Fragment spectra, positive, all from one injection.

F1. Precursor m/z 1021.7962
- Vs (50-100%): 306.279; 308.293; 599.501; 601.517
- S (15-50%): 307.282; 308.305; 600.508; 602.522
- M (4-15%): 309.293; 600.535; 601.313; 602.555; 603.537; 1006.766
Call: Ion C59H110N2O9P+, likely [M+NH4]+ of C59H106NO9P; structure open. It comes off at 5.9 min. Collision energy 20.
Ranked candidates for C59H106NO9P [M+NH4]+: CCCCCC=CCC=CCCCCCCCC(=O)NCCOP(=O)(O)OCC(COC(=O)CCCCCCCC=CCCCCCCCC)OC(=O)CCCCCCCC=CCC=CCCCCC (0.18); not listed (0.82)

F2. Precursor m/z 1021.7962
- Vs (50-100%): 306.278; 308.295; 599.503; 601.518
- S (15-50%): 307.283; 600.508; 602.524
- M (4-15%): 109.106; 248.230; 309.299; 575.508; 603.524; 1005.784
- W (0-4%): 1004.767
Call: Ion C59H110N2O9P+, likely [M+NH4]+ of C59H106NO9P; structure open. It comes off at 5.9 min. Collision energy 20.
Ranked candidates for C59H106NO9P [M+NH4]+: CCCCCC=CCC=CCCCCCCCC(=O)NCCOP(=O)(O)OCC(COC(=O)CCCCCCCC=CCCCCCCCC)OC(=O)CCCCCCCC=CCC=CCCCCC (0.18); not listed (0.82)

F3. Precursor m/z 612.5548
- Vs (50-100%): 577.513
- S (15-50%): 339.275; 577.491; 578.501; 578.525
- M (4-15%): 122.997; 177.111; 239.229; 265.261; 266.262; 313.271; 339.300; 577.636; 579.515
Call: The ion is C37H74NO5+. This scan alone may not settle the call. It comes off at 5.7 min. Collision energy 20.

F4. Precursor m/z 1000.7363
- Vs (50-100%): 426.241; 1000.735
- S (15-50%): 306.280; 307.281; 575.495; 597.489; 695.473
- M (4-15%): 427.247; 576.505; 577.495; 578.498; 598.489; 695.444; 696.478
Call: Tentatively CCCCCC=CCC=CCCCCCCCCCC(=O)OCC(COP(=O)(O)OCCNC(=O)CCCCCCCC=CCC=CCCCCC)OC(=O)CCCCCCCCCCCCC or a related isomer (C57H104NO9P, [M+Na]+). Another ion of the same compound would help confirm this. It comes off at 5.9 min. Collision energy 20.

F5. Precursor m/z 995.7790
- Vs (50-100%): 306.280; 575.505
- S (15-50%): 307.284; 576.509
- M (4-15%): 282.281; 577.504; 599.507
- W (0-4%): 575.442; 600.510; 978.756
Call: Ion C57H108N2O9P+, likely [M+NH4]+ of C57H104NO9P; structure open. It comes off at 5.8 min. Collision energy 20.
Ranked candidates for C57H104NO9P [M+NH4]+: CCCCCC=CCC=CCCCCCCCC(=O)NCCOP(=O)(O)OCC(COC(=O)CCCCCCCCCCCCCCC)OC(=O)CCCCCCCC=CCC=CCCCCC (0.30); CCCCCC=CCC=CCCCCCCCC(=O)NCCOP(=O)(O)OCC(COC(=O)CCCCCCCC=CCC=CCCCCC)OC(=O)CCCCCCCCCCCCCCC (0.23); not listed (0.47)

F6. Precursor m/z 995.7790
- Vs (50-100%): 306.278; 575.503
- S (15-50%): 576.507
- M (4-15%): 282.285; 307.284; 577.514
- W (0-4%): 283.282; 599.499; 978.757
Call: Ion C57H108N2O9P+, likely [M+NH4]+ of C57H104NO9P; structure open. It comes off at 5.9 min. Collision energy 20.
Ranked candidates for C57H104NO9P [M+NH4]+: CCCCCC=CCC=CCCCCCCCC(=O)NCCOP(=O)(O)OCC(COC(=O)CCCCCCCCCCCCCCC)OC(=O)CCCCCCCC=CCC=CCCCCC (0.30); CCCCCC=CCC=CCCCCCCCC(=O)NCCOP(=O)(O)OCC(COC(=O)CCCCCCCC=CCC=CCCCCC)OC(=O)CCCCCCCCCCCCCCC (0.23); not listed (0.47)

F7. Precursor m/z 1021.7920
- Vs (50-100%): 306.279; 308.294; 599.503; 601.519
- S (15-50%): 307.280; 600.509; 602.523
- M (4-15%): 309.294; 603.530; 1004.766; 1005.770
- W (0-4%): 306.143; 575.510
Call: Ion C59H110N2O9P+, likely [M+NH4]+ of C59H106NO9P; structure open. It comes off at 5.9 min. Collision energy 20.
Ranked candidates for C59H106NO9P [M+NH4]+: CCCCCC=CCC=CCCCCCCCC(=O)NCCOP(=O)(O)OCC(COC(=O)CCCCCCCC=CCCCCCCCC)OC(=O)CCCCCCCC=CCC=CCCCCC (0.18); not listed (0.82)

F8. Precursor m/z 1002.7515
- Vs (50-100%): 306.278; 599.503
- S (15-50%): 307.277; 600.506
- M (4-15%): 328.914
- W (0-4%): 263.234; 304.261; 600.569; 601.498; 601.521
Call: Ion C59H105NO9P+, likely [M+H]+ of C59H104NO9P; structure open. Likely class: Glycerophospholipids. It comes off at 5.8 min. Collision energy 20.
Ranked candidates for C59H104NO9P [M+H]+: CCCCCC=CCC=CCCCCCCCC(=O)NCCOP(=O)(O)OCC(COC(=O)CCCCCCCC=CCC=CCCCCC)OC(=O)CCCCCCCC=CCC=CCCCCC (0.30); CCCC=CCC=CCCCCCCCC(=O)OCC(COP(=O)(O)OCCNC(=O)CCCCCCCC=CCC=CCCCCC)OC(=O)CCCCCCCCCC=CCC=CCCCCC (0.06); not listed (0.64)

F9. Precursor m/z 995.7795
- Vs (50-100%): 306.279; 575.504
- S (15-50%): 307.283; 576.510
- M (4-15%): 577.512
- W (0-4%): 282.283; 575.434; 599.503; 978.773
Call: Ion C57H108N2O9P+, likely [M+NH4]+ of C57H104NO9P; structure open. It comes off at 5.9 min. Collision energy 20.
Ranked candidates for C57H104NO9P [M+NH4]+: CCCCCC=CCC=CCCCCCCCC(=O)NCCOP(=O)(O)OCC(COC(=O)CCCCCCCCCCCCCCC)OC(=O)CCCCCCCC=CCC=CCCCCC (0.30); CCCCCC=CCC=CCCCCCCCC(=O)NCCOP(=O)(O)OCC(COC(=O)CCCCCCCC=CCC=CCCCCC)OC(=O)CCCCCCCCCCCCCCC (0.23); not listed (0.47)

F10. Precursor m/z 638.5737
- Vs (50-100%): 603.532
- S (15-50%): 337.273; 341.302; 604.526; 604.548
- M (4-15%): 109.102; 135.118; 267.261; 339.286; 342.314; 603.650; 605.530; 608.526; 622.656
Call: The ion is C39H76NO5+. This scan alone may not settle the call. It comes off at 5.8 min. Collision energy 20.

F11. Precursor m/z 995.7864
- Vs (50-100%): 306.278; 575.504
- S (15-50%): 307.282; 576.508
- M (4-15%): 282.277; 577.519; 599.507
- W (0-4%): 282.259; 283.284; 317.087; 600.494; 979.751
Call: Ion C57H108N2O9P+, likely [M+NH4]+ of C57H104NO9P; structure open. It comes off at 5.8 min. Collision energy 20.
Ranked candidates for C57H104NO9P [M+NH4]+: CCCCCC=CCC=CCCCCCCCC(=O)NCCOP(=O)(O)OCC(COC(=O)CCCCCCCCCCCCCCC)OC(=O)CCCCCCCC=CCC=CCCCCC (0.30); CCCCCC=CCC=CCCCCCCCC(=O)NCCOP(=O)(O)OCC(COC(=O)CCCCCCCC=CCC=CCCCCC)OC(=O)CCCCCCCCCCCCCCC (0.23); not listed (0.47)

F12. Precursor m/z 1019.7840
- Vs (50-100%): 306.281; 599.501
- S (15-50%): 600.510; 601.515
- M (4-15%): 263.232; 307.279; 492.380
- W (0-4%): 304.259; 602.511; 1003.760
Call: Ion C59H108N2O9P+, likely [M+NH4]+ of C59H104NO9P; structure open. It comes off at 5.8 min. Collision energy 20.
Ranked candidates for C59H104NO9P [M+NH4]+: CCCCCC=CCC=CCCCCCCCC(=O)NCCOP(=O)(O)OCC(COC(=O)CCCCCCCC=CCC=CCCCCC)OC(=O)CCCCCCCC=CCC=CCCCCC (0.30); CCCC=CCC=CCCCCCCCC(=O)OCC(COP(=O)(O)OCCNC(=O)CCCCCCCC=CCC=CCCCCC)OC(=O)CCCCCCCCCC=CCC=CCCCCC (0.03); CCCCCC=CCC=CCC=CCCCCCCC(=O)OCC(COP(=O)(O)OCCNC(=O)CCCCCCCC=CCC=CCCCCC)OC(=O)CCCCC=CCCCCCCCCC (0.03); not listed (0.64)

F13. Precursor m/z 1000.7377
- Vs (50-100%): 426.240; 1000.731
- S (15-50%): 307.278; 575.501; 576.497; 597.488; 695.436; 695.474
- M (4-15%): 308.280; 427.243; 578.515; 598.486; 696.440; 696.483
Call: Tentatively CCCCCC=CCC=CCCCCCCCCCC(=O)OCC(COP(=O)(O)OCCNC(=O)CCCCCCCC=CCC=CCCCCC)OC(=O)CCCCCCCCCCCCC or a related isomer (C57H104NO9P, [M+Na]+). Likely class: Glycerophospholipids. Another ion of the same compound would help confirm this. It comes off at 5.9 min. Collision energy 20.

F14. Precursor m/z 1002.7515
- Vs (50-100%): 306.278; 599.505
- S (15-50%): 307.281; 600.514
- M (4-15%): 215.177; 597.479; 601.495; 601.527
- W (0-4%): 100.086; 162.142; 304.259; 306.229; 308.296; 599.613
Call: Ion C59H105NO9P+, likely [M+H]+ of C59H104NO9P; structure open. Likely class: Glycerophospholipids. It comes off at 5.8 min. Collision energy 20.
Ranked candidates for C59H104NO9P [M+H]+: CCCCCC=CCC=CCCCCCCCC(=O)NCCOP(=O)(O)OCC(COC(=O)CCCCCCCC=CCC=CCCCCC)OC(=O)CCCCCCCC=CCC=CCCCCC (0.30); CCCC=CCC=CCCCCCCCC(=O)OCC(COP(=O)(O)OCCNC(=O)CCCCCCCC=CCC=CCCCCC)OC(=O)CCCCCCCCCC=CCC=CCCCCC (0.06); not listed (0.64)

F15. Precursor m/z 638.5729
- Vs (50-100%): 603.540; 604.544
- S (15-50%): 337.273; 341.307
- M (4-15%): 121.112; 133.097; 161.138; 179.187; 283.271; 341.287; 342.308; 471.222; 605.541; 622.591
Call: Mass differences fit H2O + NH3 to 603.540. The ion is C39H76NO5+. This scan alone may not settle the call. It comes off at 5.8 min. Collision energy 20.

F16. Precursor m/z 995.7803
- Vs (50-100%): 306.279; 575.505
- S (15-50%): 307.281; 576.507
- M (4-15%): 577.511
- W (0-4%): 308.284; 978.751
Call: Ion C57H108N2O9P+, likely [M+NH4]+ of C57H104NO9P; structure open. Likely class: Glycerophospholipids. It comes off at 5.9 min. Collision energy 20.
Ranked candidates for C57H104NO9P [M+NH4]+: CCCCCC=CCC=CCCCCCCCC(=O)NCCOP(=O)(O)OCC(COC(=O)CCCCCCCCCCCCCCC)OC(=O)CCCCCCCC=CCC=CCCCCC (0.30); CCCCCC=CCC=CCCCCCCCC(=O)NCCOP(=O)(O)OCC(COC(=O)CCCCCCCC=CCC=CCCCCC)OC(=O)CCCCCCCCCCCCCCC (0.23); not listed (0.47)

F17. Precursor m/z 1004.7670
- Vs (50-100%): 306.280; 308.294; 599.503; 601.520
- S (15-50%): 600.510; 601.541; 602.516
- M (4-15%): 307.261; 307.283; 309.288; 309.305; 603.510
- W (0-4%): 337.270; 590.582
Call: Ion C59H107NO9P+, likely [M+H]+ of C59H106NO9P; structure open. It comes off at 5.9 min. Collision energy 20.
Ranked candidates for C59H106NO9P [M+H]+: CCCCCC=CCC=CCCCCCCCC(=O)NCCOP(=O)(O)OCC(COC(=O)CCCCCCCC=CCCCCCCCC)OC(=O)CCCCCCCC=CCC=CCCCCC (0.30); not listed (0.70)

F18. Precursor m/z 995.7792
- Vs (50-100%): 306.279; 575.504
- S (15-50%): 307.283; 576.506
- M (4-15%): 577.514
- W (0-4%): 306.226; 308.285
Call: Ion C57H108N2O9P+, likely [M+NH4]+ of C57H104NO9P; structure open. It comes off at 5.9 min. Collision energy 20.
Ranked candidates for C57H104NO9P [M+NH4]+: CCCCCC=CCC=CCCCCCCCC(=O)NCCOP(=O)(O)OCC(COC(=O)CCCCCCCCCCCCCCC)OC(=O)CCCCCCCC=CCC=CCCCCC (0.30); CCCCCC=CCC=CCCCCCCCC(=O)NCCOP(=O)(O)OCC(COC(=O)CCCCCCCC=CCC=CCCCCC)OC(=O)CCCCCCCCCCCCCCC (0.23); not listed (0.47)

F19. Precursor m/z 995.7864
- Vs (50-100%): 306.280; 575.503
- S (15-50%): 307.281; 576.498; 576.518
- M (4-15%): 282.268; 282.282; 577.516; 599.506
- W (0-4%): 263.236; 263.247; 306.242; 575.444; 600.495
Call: Ion C57H108N2O9P+, likely [M+NH4]+ of C57H104NO9P; structure open. It comes off at 5.8 min. Collision energy 20.
Ranked candidates for C57H104NO9P [M+NH4]+: CCCCCC=CCC=CCCCCCCCC(=O)NCCOP(=O)(O)OCC(COC(=O)CCCCCCCCCCCCCCC)OC(=O)CCCCCCCC=CCC=CCCCCC (0.30); CCCCCC=CCC=CCCCCCCCC(=O)NCCOP(=O)(O)OCC(COC(=O)CCCCCCCC=CCC=CCCCCC)OC(=O)CCCCCCCCCCCCCCC (0.23); not listed (0.47)

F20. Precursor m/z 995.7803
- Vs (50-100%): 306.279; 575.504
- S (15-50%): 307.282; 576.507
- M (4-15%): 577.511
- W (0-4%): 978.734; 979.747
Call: Ion C57H108N2O9P+, likely [M+NH4]+ of C57H104NO9P; structure open. It comes off at 5.9 min. Collision energy 20.
Ranked candidates for C57H104NO9P [M+NH4]+: CCCCCC=CCC=CCCCCCCCC(=O)NCCOP(=O)(O)OCC(COC(=O)CCCCCCCCCCCCCCC)OC(=O)CCCCCCCC=CCC=CCCCCC (0.30); CCCCCC=CCC=CCCCCCCCC(=O)NCCOP(=O)(O)OCC(COC(=O)CCCCCCCC=CCC=CCCCCC)OC(=O)CCCCCCCCCCCCCCC (0.23); not listed (0.47)

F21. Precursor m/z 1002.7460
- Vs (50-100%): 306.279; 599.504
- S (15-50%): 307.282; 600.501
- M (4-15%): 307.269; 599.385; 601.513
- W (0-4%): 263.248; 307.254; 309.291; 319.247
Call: Ion C59H105NO9P+, likely [M+H]+ of C59H104NO9P; structure open. It comes off at 5.7 min. Collision energy 20.
Ranked candidates for C59H104NO9P [M+H]+: CCCCCC=CCC=CCCCCCCCC(=O)NCCOP(=O)(O)OCC(COC(=O)CCCCCCCC=CCC=CCCCCC)OC(=O)CCCCCCCC=CCC=CCCCCC (0.30); CCCC=CCC=CCCCCCCCC(=O)OCC(COP(=O)(O)OCCNC(=O)CCCCCCCC=CCC=CCCCCC)OC(=O)CCCCCCCCCC=CCC=CCCCCC (0.06); not listed (0.64)

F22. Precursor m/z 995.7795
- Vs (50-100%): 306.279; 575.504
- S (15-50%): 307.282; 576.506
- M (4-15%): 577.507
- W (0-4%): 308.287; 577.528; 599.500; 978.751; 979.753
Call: Ion C57H108N2O9P+, likely [M+NH4]+ of C57H104NO9P; structure open. It comes off at 5.9 min. Collision energy 20.
Ranked candidates for C57H104NO9P [M+NH4]+: CCCCCC=CCC=CCCCCCCCC(=O)NCCOP(=O)(O)OCC(COC(=O)CCCCCCCCCCCCCCC)OC(=O)CCCCCCCC=CCC=CCCCCC (0.30); CCCCCC=CCC=CCCCCCCCC(=O)NCCOP(=O)(O)OCC(COC(=O)CCCCCCCC=CCC=CCCCCC)OC(=O)CCCCCCCCCCCCCCC (0.23); not listed (0.47)

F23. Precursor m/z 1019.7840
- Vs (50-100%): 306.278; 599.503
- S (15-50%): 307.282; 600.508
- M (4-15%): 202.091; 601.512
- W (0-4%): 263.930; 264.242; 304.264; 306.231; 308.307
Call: Ion C59H108N2O9P+, likely [M+NH4]+ of C59H104NO9P; structure open. It comes off at 5.8 min. Collision energy 20.
Ranked candidates for C59H104NO9P [M+NH4]+: CCCCCC=CCC=CCCCCCCCC(=O)NCCOP(=O)(O)OCC(COC(=O)CCCCCCCC=CCC=CCCCCC)OC(=O)CCCCCCCC=CCC=CCCCCC (0.30); CCCC=CCC=CCCCCCCCC(=O)OCC(COP(=O)(O)OCCNC(=O)CCCCCCCC=CCC=CCCCCC)OC(=O)CCCCCCCCCC=CCC=CCCCCC (0.03); CCCCCC=CCC=CCC=CCCCCCCC(=O)OCC(COP(=O)(O)OCCNC(=O)CCCCCCCC=CCC=CCCCCC)OC(=O)CCCCC=CCCCCCCCCC (0.03); not listed (0.64)

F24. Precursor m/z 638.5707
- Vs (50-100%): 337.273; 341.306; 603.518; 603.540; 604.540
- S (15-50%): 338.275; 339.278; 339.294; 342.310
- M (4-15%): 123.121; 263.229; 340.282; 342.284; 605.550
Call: The ion is C39H76NO5+. It comes off at 5.8 min. Collision energy 20.

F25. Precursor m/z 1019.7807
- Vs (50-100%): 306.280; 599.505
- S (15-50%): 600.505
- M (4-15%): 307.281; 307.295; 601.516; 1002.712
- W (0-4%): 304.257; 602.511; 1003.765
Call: Ion C59H108N2O9P+, likely [M+NH4]+ of C59H104NO9P; structure open. Likely class: Glycerophospholipids. It comes off at 5.8 min. Collision energy 20.
Ranked candidates for C59H104NO9P [M+NH4]+: CCCCCC=CCC=CCCCCCCCC(=O)NCCOP(=O)(O)OCC(COC(=O)CCCCCCCC=CCC=CCCCCC)OC(=O)CCCCCCCC=CCC=CCCCCC (0.30); CCCC=CCC=CCCCCCCCC(=O)OCC(COP(=O)(O)OCCNC(=O)CCCCCCCC=CCC=CCCCCC)OC(=O)CCCCCCCCCC=CCC=CCCCCC (0.03); CCCCCC=CCC=CCC=CCCCCCCC(=O)OCC(COP(=O)(O)OCCNC(=O)CCCCCCCC=CCC=CCCCCC)OC(=O)CCCCC=CCCCCCCCCC (0.03); not listed (0.64)

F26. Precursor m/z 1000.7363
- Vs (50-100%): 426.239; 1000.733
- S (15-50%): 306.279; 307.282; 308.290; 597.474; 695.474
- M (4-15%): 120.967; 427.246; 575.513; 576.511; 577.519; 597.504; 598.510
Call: Tentatively CCCCCC=CCC=CCCCCCCCCCC(=O)OCC(COP(=O)(O)OCCNC(=O)CCCCCCCC=CCC=CCCCCC)OC(=O)CCCCCCCCCCCCC or a related isomer (C57H104NO9P, [M+Na]+). Another ion of the same compound would help confirm this. It comes off at 5.9 min. Collision energy 20.

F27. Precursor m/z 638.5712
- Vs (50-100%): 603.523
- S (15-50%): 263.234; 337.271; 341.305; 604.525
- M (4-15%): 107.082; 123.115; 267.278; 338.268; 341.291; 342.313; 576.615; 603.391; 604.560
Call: The ion is C39H76NO5+. It comes off at 5.9 min. Collision energy 20.

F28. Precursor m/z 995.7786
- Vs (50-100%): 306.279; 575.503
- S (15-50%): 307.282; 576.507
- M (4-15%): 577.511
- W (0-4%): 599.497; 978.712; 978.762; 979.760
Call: Ion C57H108N2O9P+, likely [M+NH4]+ of C57H104NO9P; structure open. It comes off at 5.9 min. Collision energy 20.
Ranked candidates for C57H104NO9P [M+NH4]+: CCCCCC=CCC=CCCCCCCCC(=O)NCCOP(=O)(O)OCC(COC(=O)CCCCCCCCCCCCCCC)OC(=O)CCCCCCCC=CCC=CCCCCC (0.30); CCCCCC=CCC=CCCCCCCCC(=O)NCCOP(=O)(O)OCC(COC(=O)CCCCCCCC=CCC=CCCCCC)OC(=O)CCCCCCCCCCCCCCC (0.23); not listed (0.47)

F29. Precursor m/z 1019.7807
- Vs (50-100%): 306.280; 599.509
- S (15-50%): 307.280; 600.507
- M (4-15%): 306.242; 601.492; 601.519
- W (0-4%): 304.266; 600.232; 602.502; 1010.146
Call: Ion C59H108N2O9P+, likely [M+NH4]+ of C59H104NO9P; structure open. It comes off at 5.8 min. Collision energy 20.
Ranked candidates for C59H104NO9P [M+NH4]+: CCCCCC=CCC=CCCCCCCCC(=O)NCCOP(=O)(O)OCC(COC(=O)CCCCCCCC=CCC=CCCCCC)OC(=O)CCCCCCCC=CCC=CCCCCC (0.30); CCCC=CCC=CCCCCCCCC(=O)OCC(COP(=O)(O)OCCNC(=O)CCCCCCCC=CCC=CCCCCC)OC(=O)CCCCCCCCCC=CCC=CCCCCC (0.03); CCCCCC=CCC=CCC=CCCCCCCC(=O)OCC(COP(=O)(O)OCCNC(=O)CCCCCCCC=CCC=CCCCCC)OC(=O)CCCCC=CCCCCCCCCC (0.03); not listed (0.64)

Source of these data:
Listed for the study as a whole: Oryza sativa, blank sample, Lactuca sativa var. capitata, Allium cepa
MS platform: Waters Xevo G2 Q-Tof
Sample: cultivar: Nanbu komugi; tissue: Endosperm; organism: Triticum aestivum
Data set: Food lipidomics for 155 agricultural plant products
